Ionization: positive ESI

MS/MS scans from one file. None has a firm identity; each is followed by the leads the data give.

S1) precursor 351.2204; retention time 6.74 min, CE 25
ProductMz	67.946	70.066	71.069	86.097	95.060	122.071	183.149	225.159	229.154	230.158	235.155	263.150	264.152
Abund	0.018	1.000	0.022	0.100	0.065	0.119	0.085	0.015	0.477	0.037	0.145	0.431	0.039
By mass alone: 122.071 C6H8N3+, 95.060 C5H7N2+, 86.097 C5H12N+. No confident formula. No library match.

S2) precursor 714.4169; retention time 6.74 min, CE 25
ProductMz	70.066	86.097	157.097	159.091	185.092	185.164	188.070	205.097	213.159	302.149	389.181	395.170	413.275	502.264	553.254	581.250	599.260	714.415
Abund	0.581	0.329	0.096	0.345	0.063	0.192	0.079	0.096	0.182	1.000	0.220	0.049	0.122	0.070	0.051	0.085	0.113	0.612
Assigned ions: 302.149 C16H20N3O3+, 70.066 C4H8N+. Tentative composition C36H56N7O8+.

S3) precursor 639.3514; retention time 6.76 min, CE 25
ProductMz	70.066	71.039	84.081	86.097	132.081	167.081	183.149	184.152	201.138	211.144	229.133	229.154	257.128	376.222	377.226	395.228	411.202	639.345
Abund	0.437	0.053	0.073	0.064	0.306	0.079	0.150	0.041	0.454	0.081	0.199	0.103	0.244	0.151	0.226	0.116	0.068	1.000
By mass alone: 167.081 C8H11N2O2+, 132.081 C9H10N+, 84.081 C5H10N+. Commonly read as 84.081 (lysine or pipecolate immonium), though other structures fit. No confident formula. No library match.

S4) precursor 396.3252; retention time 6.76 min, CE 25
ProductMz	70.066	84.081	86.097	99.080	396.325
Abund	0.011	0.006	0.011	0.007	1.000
Tentative composition C27H42NO+.
Structure candidates, most likely first: CC[N+](CC)(CCOc1ccc(C(C)(C)CC(C)(C)C)cc1)Cc1ccccc1 as [M]+ 0.28; CC(=CN1CCCCC1)C1CCC2C3CCC4=CC(=O)CCC4(C)C3CCC12C as [M+H]+ 0.04; something else 0.68

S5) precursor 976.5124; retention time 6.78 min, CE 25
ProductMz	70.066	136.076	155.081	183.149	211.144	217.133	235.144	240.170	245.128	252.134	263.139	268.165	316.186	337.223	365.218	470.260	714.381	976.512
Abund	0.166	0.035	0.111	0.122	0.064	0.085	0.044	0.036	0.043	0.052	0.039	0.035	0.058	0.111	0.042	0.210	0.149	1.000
Tentative composition C49H70N9O12+.

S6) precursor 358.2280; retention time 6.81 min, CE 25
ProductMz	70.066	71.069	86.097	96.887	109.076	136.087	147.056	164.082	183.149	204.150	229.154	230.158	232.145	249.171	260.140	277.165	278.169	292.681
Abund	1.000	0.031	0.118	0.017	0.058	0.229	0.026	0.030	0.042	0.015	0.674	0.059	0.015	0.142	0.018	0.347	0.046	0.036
By mass alone: 136.087 C7H10N3+, 109.076 C6H9N2+, 86.097 C5H12N+. No confident formula. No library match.

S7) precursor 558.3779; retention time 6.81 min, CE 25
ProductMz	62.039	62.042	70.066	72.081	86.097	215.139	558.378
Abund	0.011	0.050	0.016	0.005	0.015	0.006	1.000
By mass alone: 86.097 C5H12N+, 72.081 C4H10N+. Commonly read as 86.097 (leucine or isoleucine immonium), though other structures fit. No confident formula. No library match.

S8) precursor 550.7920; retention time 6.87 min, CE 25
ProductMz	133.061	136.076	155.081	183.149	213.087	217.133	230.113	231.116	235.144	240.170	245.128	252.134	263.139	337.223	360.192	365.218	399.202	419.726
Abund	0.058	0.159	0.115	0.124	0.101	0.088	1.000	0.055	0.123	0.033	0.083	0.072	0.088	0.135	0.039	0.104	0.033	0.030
By mass alone: 155.081 C7H11N2O2+, 136.076 C8H10NO+. Commonly read as 136.076 (tyrosine immonium), though other structures fit. No confident formula. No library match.

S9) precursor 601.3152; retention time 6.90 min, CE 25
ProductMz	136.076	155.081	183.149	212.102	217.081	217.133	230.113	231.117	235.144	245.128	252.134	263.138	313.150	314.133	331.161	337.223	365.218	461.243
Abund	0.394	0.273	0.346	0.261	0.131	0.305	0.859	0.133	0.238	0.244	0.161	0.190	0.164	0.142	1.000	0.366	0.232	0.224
By mass alone: 155.081 C7H11N2O2+, 136.076 C8H10NO+. Commonly read as 136.076 (tyrosine immonium), though other structures fit. No confident formula. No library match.

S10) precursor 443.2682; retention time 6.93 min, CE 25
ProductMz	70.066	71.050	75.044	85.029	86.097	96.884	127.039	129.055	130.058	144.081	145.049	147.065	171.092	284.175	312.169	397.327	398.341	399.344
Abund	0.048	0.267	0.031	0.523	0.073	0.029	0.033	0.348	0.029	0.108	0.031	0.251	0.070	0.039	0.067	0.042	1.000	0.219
By mass alone: 147.065 C6H11O4+, 129.055 C6H9O3+, 85.029 C4H5O2+. No confident formula. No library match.

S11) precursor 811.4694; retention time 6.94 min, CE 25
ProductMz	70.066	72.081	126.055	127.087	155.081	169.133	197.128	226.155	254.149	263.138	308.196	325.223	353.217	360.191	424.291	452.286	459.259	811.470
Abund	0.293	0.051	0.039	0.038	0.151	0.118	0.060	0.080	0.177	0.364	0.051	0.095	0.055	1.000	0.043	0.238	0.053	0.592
By mass alone: 169.133 C9H17N2O+, 155.081 C7H11N2O2+. No confident formula. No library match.

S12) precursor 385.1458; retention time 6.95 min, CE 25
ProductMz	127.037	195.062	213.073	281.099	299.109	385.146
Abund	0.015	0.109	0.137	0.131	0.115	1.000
[M+Na]+ of C16H26O9, probably CC(O)CC(=O)OC(C)CC(=O)OC(C)CC(=O)OC(C)CC(=O)O.
Structure candidates for C16H26O9 [M+Na]+, most likely first: CC(O)CC(=O)OC(C)CC(=O)OC(C)CC(=O)OC(C)CC(=O)O 0.78; something else 0.22

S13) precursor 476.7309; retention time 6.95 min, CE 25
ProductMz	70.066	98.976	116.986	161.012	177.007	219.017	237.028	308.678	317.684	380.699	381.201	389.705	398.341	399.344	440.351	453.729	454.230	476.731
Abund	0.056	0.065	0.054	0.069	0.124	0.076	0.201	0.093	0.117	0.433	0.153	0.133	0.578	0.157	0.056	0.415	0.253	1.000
By mass alone: 70.066 C4H8N+. No confident formula. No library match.

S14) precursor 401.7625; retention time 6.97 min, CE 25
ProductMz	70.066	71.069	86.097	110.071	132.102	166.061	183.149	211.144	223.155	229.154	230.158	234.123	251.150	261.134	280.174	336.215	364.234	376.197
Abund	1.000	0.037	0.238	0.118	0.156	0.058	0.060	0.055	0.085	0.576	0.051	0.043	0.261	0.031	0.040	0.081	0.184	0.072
By mass alone: 132.102 C6H14NO2+, 110.071 C5H8N3+, 86.097 C5H12N+. Commonly read as 86.097 (leucine or isoleucine immonium), though other structures fit. No confident formula. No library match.

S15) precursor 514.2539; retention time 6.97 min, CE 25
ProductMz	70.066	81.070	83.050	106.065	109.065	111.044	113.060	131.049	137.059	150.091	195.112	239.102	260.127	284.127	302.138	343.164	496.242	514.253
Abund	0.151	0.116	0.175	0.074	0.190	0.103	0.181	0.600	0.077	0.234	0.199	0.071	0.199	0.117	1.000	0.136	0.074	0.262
Likely formula C27H35N3O7 ([M+H]+, ion C27H36N3O7+).

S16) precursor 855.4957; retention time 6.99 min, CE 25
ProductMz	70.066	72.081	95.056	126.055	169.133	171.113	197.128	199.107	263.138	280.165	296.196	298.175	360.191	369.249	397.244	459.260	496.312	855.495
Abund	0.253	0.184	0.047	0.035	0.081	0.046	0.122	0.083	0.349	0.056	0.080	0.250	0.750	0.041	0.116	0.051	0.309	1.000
Tentatively CC(C)C(NC(=O)C(NC(=O)C1CCCN1C(=O)C(N)C(C)O)C(C)C)C(=O)NC(C(=O)N1CCCC1C(=O)N1CCCC1C(=O)NC(Cc1ccccc1)C(=O)O)C(C)C or a related isomer (C43H66N8O10, [M+H]+). Likely class: Polypeptides.
Structure candidates for C43H66N8O10 [M+H]+, most likely first: CC(C)C(NC(=O)C(NC(=O)C1CCCN1C(=O)C(N)C(C)O)C(C)C)C(=O)NC(C(=O)N1CCCC1C(=O)N1CCCC1C(=O)NC(Cc1ccccc1)C(=O)O)C(C)C 0.51; something else 0.49

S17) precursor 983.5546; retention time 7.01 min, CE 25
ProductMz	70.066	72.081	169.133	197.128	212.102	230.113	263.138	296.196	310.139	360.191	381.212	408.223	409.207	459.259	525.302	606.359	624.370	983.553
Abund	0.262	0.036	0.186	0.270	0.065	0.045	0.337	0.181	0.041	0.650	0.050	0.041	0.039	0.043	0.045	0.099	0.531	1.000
Likely formula C48H74N10O12 ([M+H]+, ion C48H75N10O12+).

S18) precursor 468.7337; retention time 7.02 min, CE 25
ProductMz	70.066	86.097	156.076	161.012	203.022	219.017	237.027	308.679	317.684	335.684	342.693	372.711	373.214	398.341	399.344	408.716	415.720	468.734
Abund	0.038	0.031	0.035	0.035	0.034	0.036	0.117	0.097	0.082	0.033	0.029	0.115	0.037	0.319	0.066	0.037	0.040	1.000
By mass alone: 156.076 C6H10N3O2+, 86.097 C5H12N+. No confident formula. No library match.

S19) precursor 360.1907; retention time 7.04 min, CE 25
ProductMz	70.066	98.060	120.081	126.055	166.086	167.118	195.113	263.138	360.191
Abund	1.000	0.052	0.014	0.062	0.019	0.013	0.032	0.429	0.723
Tentatively Pro-Pro-Phe, O=C(O)C(Cc1ccccc1)NC(=O)C1CCCN1C(=O)C1CCCN1 or a related isomer (C19H25N3O4, [M+H]+).
Structure candidates for C19H25N3O4 [M+H]+, most likely first: Pro-Pro-Phe, O=C(O)C(Cc1ccccc1)NC(=O)C1CCCN1C(=O)C1CCCN1 0.57; Pro-Phe-Pro, O=C(NC(Cc1ccccc1)C(=O)N1CCCC1C(=O)O)C1CCCN1 0.04; something else 0.39

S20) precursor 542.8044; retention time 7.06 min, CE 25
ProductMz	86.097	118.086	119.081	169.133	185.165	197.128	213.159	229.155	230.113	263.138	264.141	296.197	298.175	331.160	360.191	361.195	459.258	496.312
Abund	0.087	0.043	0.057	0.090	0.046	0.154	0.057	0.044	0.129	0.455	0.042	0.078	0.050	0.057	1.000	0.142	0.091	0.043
By mass alone: 169.133 C9H17N2O+, 119.081 C4H11N2O2+, 86.097 C5H12N+. No confident formula. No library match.

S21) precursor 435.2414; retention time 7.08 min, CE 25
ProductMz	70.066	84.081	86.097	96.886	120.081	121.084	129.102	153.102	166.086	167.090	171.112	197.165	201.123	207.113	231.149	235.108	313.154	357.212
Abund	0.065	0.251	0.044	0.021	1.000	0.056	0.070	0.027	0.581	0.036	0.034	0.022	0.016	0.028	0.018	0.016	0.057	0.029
By mass alone: 129.102 C6H13N2O+, 120.081 C8H10N+, 84.081 C5H10N+. Commonly read as 120.081 (phenylalanine immonium), 84.081 (lysine or pipecolate immonium), though other structures fit. Candidate ion formulas, none certain: C22H35N4O3S+ (score 0.13, explains 84%). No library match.

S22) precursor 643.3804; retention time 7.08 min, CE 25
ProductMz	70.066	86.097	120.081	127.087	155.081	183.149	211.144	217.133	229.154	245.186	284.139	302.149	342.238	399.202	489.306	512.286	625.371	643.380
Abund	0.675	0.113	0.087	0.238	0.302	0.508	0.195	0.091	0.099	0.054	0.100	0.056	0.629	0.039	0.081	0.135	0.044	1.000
Main product ions: 342.238 C17H32N3O4+, 70.066 C4H8N+. Tentatively CCC(C)C(NC(=O)C1CCCN1C(=O)C(Cc1ccccc1)NC(=O)C1CCCN1C(=O)CN)C(=O)NC(CC(C)C)C(=O)O or a related isomer (C33H50N6O7, [M+H]+). Likely class: Polypeptides.
Structure candidates for C33H50N6O7 [M+H]+, most likely first: CCC(C)C(NC(=O)C(NC(=O)C1CCCN1C(=O)C(Cc1ccccc1)NC(=O)C1CCCN1C(=O)CN)C(C)CC)C(=O)O 0.20; CCC(C)C(NC(=O)C1CCCN1C(=O)C(Cc1ccccc1)NC(=O)C1CCCN1C(=O)CN)C(=O)NC(CC(C)C)C(=O)O 0.08; something else 0.72

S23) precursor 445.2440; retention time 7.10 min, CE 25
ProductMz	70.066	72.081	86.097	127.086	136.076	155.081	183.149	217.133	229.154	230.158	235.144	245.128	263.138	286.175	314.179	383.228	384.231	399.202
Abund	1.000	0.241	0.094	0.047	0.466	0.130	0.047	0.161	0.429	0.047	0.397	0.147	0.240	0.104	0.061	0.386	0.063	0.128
Mass differences fit C2H6O to 399.202. By mass alone: 155.081 C7H11N2O2+, 136.076 C8H10NO+, 86.097 C5H12N+. Commonly read as 136.076 (tyrosine immonium), though other structures fit. No confident formula. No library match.

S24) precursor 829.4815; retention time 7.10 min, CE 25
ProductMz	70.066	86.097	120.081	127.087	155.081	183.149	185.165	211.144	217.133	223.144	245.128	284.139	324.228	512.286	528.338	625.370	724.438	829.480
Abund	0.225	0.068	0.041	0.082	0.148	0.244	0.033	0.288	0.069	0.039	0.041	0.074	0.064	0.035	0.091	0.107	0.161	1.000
By mass alone: 155.081 C7H11N2O2+, 127.087 C6H11N2O+, 86.097 C5H12N+. Commonly read as 86.097 (leucine or isoleucine immonium), though other structures fit. No confident formula. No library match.

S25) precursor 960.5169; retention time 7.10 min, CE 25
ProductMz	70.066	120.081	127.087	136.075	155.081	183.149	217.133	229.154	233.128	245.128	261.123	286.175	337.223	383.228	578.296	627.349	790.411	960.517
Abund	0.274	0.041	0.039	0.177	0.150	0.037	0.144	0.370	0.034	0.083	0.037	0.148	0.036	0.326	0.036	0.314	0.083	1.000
Tentative composition C49H70N9O11+. This spectrum alone may not be enough to confirm it.
